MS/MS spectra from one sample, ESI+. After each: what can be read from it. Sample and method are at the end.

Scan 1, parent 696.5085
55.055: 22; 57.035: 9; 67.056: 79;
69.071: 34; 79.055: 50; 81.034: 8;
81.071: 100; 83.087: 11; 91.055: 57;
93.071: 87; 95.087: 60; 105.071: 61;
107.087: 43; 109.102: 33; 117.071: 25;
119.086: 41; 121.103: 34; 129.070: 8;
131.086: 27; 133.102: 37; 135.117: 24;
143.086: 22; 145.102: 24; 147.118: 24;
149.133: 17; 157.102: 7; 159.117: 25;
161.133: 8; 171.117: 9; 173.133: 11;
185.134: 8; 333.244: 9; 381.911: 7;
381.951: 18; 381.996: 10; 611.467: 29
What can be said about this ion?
Tentative formulas, best first: C39H70NO9+ (100% of fragment height). Low-mass fragments fit 157.102 C12H13+, 149.133 C11H17+, 147.118 C11H15+, 145.102 C11H13+, 143.086 C11H11+, 133.102 C10H13+, 131.086 C10H11+, 129.070 C10H9+, 121.103 C9H13+, 119.086 C9H11+, 117.071 C9H9+, 109.102 C8H13+, 107.087 C8H11+, 105.071 C8H9+, 95.087 C7H11+, 93.071 C7H9+, 91.055 C7H7+, 83.087 C6H11+, 81.071 C6H9+, 79.055 C6H7+, 69.071 C5H9+, 67.056 C5H7+, 57.035 C3H5O+, 55.055 C4H7+. Commonly read as 91.055 (benzyl or tropylium), though other structures fit. Observed at 6.3 min.

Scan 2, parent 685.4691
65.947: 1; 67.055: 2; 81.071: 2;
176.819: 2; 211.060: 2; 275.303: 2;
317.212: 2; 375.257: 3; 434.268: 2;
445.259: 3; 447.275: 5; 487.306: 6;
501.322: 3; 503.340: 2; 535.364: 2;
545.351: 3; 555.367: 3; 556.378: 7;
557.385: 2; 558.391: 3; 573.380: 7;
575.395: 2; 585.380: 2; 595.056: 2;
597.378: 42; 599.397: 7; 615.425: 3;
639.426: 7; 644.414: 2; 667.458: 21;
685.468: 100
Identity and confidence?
Tentative formulas, best first: C41H65O8+ (100% of fragment height). If right, neutral C41H64O8, [M+H]+. Assuming C41H65O8+: fragment formulas: 667.458 C41H63O7+, 639.426 C39H59O7+, 615.425 C37H59O7+, 599.397 C36H55O7+, 597.378 C36H53O7+, 585.380 C35H53O7+, 575.395 C34H55O7+, 573.380 C34H53O7+, 557.385 C34H53O6+, 555.367 C34H51O6+, 545.351 C32H49O7+, 535.364 C31H51O7+, 501.322 C30H45O6+, 487.306 C29H43O6+, 447.275 C26H39O6+, 445.259 C26H37O6+, 375.257 C23H35O4+, 317.212 C20H29O3+, 211.060 C10H11O5+, 67.055 C5H7+. Losses from the precursor: H2O to 667.458, C2H6O to 639.426. Observed at 6.3 min.

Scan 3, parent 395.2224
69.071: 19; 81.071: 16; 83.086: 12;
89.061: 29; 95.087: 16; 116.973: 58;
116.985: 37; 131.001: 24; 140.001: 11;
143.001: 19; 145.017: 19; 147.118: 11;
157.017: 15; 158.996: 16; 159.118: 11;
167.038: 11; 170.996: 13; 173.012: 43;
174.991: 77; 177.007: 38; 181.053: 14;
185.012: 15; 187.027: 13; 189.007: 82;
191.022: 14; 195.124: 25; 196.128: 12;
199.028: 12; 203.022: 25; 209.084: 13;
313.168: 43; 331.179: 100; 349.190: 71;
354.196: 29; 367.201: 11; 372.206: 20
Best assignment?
Low-mass fragments fit 159.118 C12H15+, 147.118 C11H15+, 95.087 C7H11+, 89.061 C4H9O2+, 83.086 C6H11+, 81.071 C6H9+, 69.071 C5H9+. Commonly read as 89.061 (polyethylene glycol unit), though other structures fit. Observed at 6.3 min.

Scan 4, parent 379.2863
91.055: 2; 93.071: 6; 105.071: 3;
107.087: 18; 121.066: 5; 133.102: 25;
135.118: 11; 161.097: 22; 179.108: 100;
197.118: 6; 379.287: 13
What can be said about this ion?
Likely formula C23H38O4 ([M+H]+, ion C23H39O4+). Confidence 0.81. Observed at 6.3 min.
Candidates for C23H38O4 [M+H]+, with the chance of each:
CCCCCCCCCCCC(=O)OC1CC(C)(C)C2=CC(=O)OC2(C)C1 (in silico) 19%
other 81%
Assigned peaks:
m/z 93.071 C7H9+
m/z 107.087 C8H11+
m/z 121.066 C8H9O+
m/z 133.102 C10H13+
m/z 135.118 C10H15+
m/z 161.097 C11H13O+
m/z 179.108 C11H15O2+
m/z 197.118 C11H17O3+
m/z 379.287 precursor

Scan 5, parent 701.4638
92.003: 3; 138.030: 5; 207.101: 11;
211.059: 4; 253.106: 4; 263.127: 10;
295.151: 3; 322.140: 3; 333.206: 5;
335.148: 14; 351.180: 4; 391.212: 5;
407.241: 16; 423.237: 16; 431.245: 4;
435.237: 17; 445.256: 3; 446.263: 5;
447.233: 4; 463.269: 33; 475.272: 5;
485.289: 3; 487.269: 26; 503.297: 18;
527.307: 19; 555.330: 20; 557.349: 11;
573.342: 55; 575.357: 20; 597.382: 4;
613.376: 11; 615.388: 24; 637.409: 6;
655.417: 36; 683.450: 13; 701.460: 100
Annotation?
Tentative formulas, best first: C41H65O9+ (97% of fragment height). If right, neutral C41H64O9, [M+H]+. Assuming C41H65O9+: assigned ions: 683.450 C41H63O8+, 655.417 C39H59O8+, 637.409 C39H57O7+, 615.388 C36H55O8+, 613.376 C36H53O8+, 597.382 C36H53O7+, 575.357 C33H51O8+, 573.342 C33H49O8+, 557.349 C33H49O7+, 555.330 C33H47O7+, 527.307 C31H43O7+, 503.297 C29H43O7+, 487.269 C28H39O7+, 485.289 C29H41O6+, 475.272 C27H39O7+, 463.269 C26H39O7+, 445.256 C26H37O6+, 435.237 C24H35O7+, 431.245 C25H35O6+, 423.237 C23H35O7+, 407.241 C23H35O6+, 391.212 C22H31O6+, 351.180 C19H27O6+, 335.148 C18H23O6+, 333.206 C20H29O4+, 295.151 C23H19+, 263.127 C15H19O4+, 253.106 C13H17O5+, 211.059 C10H11O5+, 207.101 C12H15O3+. Losses from the precursor: H2O to 683.450. Observed at 6.3 min.

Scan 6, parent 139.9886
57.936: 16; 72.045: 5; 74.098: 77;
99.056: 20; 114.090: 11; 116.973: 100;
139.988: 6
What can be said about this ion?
Likely inorganic or metal-containing ion. This scan alone may not settle the call. Confidence 0.77. Observed at 6.4 min.

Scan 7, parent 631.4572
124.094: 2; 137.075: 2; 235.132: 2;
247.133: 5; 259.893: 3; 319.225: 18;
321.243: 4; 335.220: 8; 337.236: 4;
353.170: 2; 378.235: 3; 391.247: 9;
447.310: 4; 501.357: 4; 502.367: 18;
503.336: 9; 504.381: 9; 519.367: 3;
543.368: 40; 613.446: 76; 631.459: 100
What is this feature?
Likely formula C36H64O7 ([M+Na]+, ion C36H64NaO7+). This ion alone may not settle the call. Confidence 0.88. Observed at 6.4 min.
Assigned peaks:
m/z 501.357 C29H50NaO5+
m/z 503.336 C28H48NaO6+
m/z 543.368 C31H52NaO6+ (loss of C5H12O)
m/z 613.446 C36H62NaO6+ (loss of H2O)
m/z 631.459 precursor

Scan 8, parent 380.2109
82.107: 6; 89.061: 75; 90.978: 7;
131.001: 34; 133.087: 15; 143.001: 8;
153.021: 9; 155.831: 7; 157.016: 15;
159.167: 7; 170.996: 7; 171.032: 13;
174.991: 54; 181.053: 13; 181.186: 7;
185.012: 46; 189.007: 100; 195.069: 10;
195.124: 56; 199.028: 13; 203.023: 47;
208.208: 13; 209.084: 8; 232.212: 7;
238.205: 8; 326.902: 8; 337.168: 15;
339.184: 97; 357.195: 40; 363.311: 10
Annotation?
Likely metal adduct ion. This scan alone may not settle the call. Confidence 0.85. Observed at 6.4 min.

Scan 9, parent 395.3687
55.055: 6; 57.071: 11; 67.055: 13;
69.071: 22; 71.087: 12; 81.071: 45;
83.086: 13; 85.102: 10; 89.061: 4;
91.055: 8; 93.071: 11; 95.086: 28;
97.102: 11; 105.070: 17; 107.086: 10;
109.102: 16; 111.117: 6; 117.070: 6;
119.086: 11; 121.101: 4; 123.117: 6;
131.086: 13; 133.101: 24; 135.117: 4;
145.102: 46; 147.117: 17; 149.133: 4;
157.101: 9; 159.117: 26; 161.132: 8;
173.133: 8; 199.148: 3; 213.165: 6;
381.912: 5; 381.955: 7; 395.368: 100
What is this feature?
Likely formula C29H50O2 ([M+H-2H2O]+, ion C29H47+). Likely class: Steroids and steroid derivatives. Confidence 0.86. Observed at 6.4 min.
Assigned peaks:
m/z 55.055 C4H7+
m/z 57.071 C4H9+
m/z 67.055 C5H7+
m/z 69.071 C5H9+
m/z 71.087 C5H11+
m/z 81.071 C6H9+
m/z 83.086 C6H11+
m/z 85.102 C6H13+
m/z 91.055 C7H7+
m/z 93.071 C7H9+
m/z 95.086 C7H11+
m/z 97.102 C7H13+
m/z 105.070 C8H9+
m/z 107.086 C8H11+
m/z 109.102 C8H13+
m/z 111.117 C8H15+
m/z 117.070 C9H9+
m/z 119.086 C9H11+
m/z 121.101 C9H13+
m/z 123.117 C9H15+
m/z 131.086 C10H11+
m/z 133.101 C10H13+
m/z 135.117 C10H15+
m/z 145.102 C11H13+
m/z 147.117 C11H15+
m/z 149.133 C11H17+
m/z 157.101 C12H13+
m/z 159.117 C12H15+
m/z 161.132 C12H17+
m/z 173.133 C13H17+
m/z 199.148 C15H19+
m/z 213.165 C16H21+
m/z 395.368 precursor

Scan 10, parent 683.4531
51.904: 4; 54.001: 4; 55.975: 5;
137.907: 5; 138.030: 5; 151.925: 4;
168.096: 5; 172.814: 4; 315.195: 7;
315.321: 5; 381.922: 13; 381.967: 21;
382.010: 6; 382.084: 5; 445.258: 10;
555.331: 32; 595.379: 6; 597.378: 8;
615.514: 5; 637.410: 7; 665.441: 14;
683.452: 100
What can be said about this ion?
Losses from the precursor: H2O to 665.441, C2H6O to 637.410. Observed at 6.4 min.

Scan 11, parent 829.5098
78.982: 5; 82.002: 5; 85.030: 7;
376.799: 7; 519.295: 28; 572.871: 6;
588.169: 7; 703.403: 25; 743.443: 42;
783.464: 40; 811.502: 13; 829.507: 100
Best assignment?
Losses from the precursor: H2O to 811.502, C2H6O to 783.464. Low-mass fragments fit 85.030 C4H5O2+. Observed at 6.5 min.

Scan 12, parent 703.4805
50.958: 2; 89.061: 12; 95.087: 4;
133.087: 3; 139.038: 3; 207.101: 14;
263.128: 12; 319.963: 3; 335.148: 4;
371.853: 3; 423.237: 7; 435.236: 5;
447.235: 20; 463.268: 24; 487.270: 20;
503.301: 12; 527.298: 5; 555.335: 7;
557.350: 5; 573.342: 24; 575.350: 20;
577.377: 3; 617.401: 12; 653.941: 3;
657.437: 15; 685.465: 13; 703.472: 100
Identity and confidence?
Likely formula C39H68O9 ([M+Na]+, ion C39H68NaO9+). Confidence 0.70. Observed at 6.5 min.
Assigned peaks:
m/z 95.087 C7H11+
m/z 447.235 C23H36NaO7+
m/z 487.270 C26H40NaO7+
m/z 503.301 C27H44NaO7+
m/z 557.350 C31H50NaO7+
m/z 573.342 C31H50NaO8+
m/z 657.437 C37H62NaO8+ (loss of C2H6O)
m/z 685.465 C39H66NaO8+ (loss of H2O)
m/z 703.472 precursor

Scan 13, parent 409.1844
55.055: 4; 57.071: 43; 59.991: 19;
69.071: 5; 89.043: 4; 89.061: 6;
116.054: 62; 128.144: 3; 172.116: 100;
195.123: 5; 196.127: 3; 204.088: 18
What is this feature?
Low-mass fragments fit 89.061 C4H9O2+, 57.071 C4H9+. Observed at 6.6 min.

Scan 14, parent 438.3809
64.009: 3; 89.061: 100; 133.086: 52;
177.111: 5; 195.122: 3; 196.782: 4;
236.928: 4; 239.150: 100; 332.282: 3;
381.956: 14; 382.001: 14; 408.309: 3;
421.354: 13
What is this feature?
Likely formula C23H48O6 ([M+NH4]+, ion C23H52NO6+). Likely class: Organooxygen compounds. Confidence 0.87. Observed at 6.6 min.
Candidates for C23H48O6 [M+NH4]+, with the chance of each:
2-[2-[2-[2-(2-tridecoxyethoxy)ethoxy]ethoxy]ethoxy]ethanol, CCCCCCCCCCCCCOCCOCCOCCOCCOCCO 13%
CCCCCCCCCCCC(C)OCCOCCOCCOCCOCCO (in silico) 8%
CCCCCCCC(CCCCC)OCCOCCOCCOCCOCCO 3%
other 76%
Assigned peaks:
m/z 239.150 C10H23O6+
m/z 421.354 C23H49O6+ (loss of NH3)

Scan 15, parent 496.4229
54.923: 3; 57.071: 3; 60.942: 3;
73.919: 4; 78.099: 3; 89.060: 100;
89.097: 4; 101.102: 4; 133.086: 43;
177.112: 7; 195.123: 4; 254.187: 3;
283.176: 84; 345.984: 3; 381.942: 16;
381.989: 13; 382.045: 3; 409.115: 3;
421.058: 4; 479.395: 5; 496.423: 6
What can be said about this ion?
Likely formula C26H54O7 ([M+NH4]+, ion C26H58NO7+). Confidence 0.89. Observed at 6.7 min.
Candidates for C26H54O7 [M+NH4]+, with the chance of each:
3,6,9,12,15,18-Hexaoxadotriacontan-1-ol, CCCCCCCCCCCCCCOCCOCCOCCOCCOCCOCCO 30%
CCCCCCCCCCCCC(C)OCCOCCOCCOCCOCCOCCO (in silico) 7%
other 63%
Assigned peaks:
m/z 283.176 C12H27O7+
m/z 479.395 C26H55O7+ (loss of NH3)
m/z 496.423 precursor

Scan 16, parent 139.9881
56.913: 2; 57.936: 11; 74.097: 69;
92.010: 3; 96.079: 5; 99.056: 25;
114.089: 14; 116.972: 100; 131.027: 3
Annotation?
No confident match or formula. Observed at 6.7 min.

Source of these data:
Species: Amorphophallus paeoniifolius
Acquired on: Q Exactive
Study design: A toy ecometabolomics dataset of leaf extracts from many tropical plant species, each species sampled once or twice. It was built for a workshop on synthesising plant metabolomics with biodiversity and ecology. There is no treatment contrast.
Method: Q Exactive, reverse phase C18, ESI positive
Material: leaves
Extract: ethyl acetate (100%)
Project: sdiv ecometabolomics toydataset
Repository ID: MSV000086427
